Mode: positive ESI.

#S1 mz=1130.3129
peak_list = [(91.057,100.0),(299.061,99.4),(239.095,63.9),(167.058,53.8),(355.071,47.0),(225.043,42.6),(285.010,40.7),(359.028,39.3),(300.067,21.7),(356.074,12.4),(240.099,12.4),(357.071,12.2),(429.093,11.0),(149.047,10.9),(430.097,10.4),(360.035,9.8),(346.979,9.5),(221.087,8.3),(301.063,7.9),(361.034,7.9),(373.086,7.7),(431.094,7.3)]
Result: Likely siloxane background ion. (p = 0.95). Retention 398 s.

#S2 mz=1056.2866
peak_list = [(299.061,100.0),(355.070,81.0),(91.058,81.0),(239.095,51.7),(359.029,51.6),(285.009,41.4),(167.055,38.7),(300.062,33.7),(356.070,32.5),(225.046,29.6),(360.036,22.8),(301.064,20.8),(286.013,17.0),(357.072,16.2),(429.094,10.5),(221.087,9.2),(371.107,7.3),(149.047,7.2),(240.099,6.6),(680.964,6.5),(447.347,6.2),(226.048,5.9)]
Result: Likely siloxane background ion. (p = 0.95). Retention 393 s.

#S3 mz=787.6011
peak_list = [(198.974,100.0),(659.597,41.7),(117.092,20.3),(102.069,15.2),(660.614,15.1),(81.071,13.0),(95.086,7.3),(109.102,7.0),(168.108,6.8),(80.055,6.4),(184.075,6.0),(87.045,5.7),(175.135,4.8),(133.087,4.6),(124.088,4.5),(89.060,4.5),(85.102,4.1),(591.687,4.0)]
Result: Not annotated. Retention 391 s.

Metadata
Sample origin: Zea mays with Bacillus subtilis
MS platform: Q-Exactive
Study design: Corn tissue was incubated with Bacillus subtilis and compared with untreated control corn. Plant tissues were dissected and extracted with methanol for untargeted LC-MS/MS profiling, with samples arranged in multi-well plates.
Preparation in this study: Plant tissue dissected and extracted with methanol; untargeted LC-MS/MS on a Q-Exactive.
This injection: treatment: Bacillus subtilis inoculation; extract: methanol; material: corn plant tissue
Title: Corn-Bacillus Interaction V
Keywords: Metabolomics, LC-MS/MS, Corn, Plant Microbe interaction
